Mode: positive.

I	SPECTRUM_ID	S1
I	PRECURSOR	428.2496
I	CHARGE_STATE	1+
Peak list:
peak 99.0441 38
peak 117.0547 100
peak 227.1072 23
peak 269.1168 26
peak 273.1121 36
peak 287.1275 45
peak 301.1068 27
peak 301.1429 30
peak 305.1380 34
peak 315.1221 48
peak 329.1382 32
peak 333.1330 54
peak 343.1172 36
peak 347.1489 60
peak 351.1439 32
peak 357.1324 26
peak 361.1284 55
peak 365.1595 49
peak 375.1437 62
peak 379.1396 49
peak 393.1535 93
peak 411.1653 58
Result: Ion formula probably C18H38NO10+. Much of the strong signal is not assigned to this ion. tR 5.5 min.

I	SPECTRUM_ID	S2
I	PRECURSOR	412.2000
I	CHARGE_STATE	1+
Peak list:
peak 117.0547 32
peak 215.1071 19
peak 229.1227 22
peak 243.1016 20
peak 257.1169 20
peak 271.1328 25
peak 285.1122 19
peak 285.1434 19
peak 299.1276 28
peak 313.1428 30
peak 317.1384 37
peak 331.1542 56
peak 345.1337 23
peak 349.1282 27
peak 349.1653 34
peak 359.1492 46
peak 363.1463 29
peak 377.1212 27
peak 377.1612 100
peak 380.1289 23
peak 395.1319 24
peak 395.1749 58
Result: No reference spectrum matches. Formula: undetermined. Low-mass fragments fit 117.0547 C5H9O3+. tR 5.5 min.

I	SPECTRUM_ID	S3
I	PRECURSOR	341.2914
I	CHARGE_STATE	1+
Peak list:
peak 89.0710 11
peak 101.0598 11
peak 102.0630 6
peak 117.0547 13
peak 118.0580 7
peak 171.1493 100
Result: Ion formula probably C18H37N4O2+. tR 5.6 min.
Peaks:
  89.0710 = C3H9N2O+
  101.0598 = C5H9O2+
  171.1493 = C9H19N2O+

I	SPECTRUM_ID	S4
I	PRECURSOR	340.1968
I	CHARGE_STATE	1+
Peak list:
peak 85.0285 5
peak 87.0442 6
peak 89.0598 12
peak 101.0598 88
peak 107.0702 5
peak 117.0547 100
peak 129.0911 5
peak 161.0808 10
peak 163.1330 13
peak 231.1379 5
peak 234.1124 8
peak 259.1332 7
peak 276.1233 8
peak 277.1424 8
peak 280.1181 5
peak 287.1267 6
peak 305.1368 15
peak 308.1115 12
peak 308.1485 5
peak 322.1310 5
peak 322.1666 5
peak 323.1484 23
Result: C14H30NO8+; most likely C14H26O8 as [M+NH4]+. No structure assigned. tR 5.6 min.
Peaks:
  85.0285 = C4H5O2+
  87.0442 = C4H7O2+
  89.0598 = C4H9O2+
  101.0598 = C5H9O2+
  107.0702 = C4H11O3+
  117.0547 = C5H9O3+
  129.0911 = C7H13O2+
  161.0808 = C7H13O4+
  163.1330 = C8H19O3+

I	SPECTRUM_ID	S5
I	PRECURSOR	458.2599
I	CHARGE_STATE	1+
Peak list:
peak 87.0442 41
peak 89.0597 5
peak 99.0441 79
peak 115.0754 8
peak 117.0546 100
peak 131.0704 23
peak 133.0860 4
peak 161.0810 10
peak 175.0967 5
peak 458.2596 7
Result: [M+NH4]+ of C19H36O11; a weak lead is COC(=O)CCOCCOCCOCCOCCOCCOCCOCC(=O)OC or something close to it. tR 5.6 min.
Peaks:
  87.0442 = C4H7O2+
  89.0597 = C4H9O2+
  99.0441 = C5H7O2+
  115.0754 = C6H11O2+
  117.0546 = C5H9O3+
  131.0704 = C6H11O3+
  133.0860 = C6H13O3+
  161.0810 = C7H13O4+
  175.0967 = C8H15O4+
  458.2596 = precursor
Candidates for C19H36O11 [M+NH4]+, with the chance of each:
  COC(=O)CCOCCOCCOCCOCCOCCOCCOCCC(=O)O: 0.22
  COC(=O)CCOCCOCCOCCOCCOCCOCCOCC(=O)OC: 0.14
  other: 0.64

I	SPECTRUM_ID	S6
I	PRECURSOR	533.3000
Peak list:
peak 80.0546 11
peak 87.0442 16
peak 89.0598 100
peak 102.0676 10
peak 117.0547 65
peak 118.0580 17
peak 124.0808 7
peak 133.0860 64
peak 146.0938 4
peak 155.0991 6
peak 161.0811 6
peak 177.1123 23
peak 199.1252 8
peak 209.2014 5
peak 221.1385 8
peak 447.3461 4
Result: [M+NH4]+ of C22H42O13; a weak lead is COC(=O)COCCOCCOCCOCCOCCOCCOCCOCCOCC(=O)OC or something close to it. What was isolated is the M+1 isotope of that ion. tR 5.6 min.

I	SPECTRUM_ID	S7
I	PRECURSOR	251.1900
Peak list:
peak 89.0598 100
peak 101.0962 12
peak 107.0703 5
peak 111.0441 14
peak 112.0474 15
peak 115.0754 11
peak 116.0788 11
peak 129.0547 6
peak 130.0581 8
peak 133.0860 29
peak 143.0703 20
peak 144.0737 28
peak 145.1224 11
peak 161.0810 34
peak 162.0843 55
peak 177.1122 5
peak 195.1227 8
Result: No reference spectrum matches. Formula: undetermined. Low-mass fragments fit 101.0962 C6H13O+. tR 5.6 min.

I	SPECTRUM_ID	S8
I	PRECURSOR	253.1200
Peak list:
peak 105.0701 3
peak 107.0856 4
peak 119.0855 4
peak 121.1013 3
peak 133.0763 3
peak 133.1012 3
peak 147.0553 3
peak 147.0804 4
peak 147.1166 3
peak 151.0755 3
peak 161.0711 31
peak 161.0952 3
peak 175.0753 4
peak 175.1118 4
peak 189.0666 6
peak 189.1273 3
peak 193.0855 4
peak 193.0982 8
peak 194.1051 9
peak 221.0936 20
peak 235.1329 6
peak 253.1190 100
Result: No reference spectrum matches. Formula: undetermined. Mass differences fit CH4O to 221.0936, C2H4O2 to 193.0982. Low-mass fragments fit 151.0755 C9H11O2+, 147.1166 C11H15+, 133.1012 C10H13+, 133.0763 C8H9N2+, 121.1013 C9H13+, 119.0855 C9H11+, 107.0856 C8H11+, 105.0701 C8H9+. tR 5.6 min.

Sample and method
Source given for the study: environmental samples
Instrument: Q Exactive
Setting: coral reef, Moorea
Material: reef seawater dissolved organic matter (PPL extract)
Extract: solid-phase extraction (PPL)
Dataset: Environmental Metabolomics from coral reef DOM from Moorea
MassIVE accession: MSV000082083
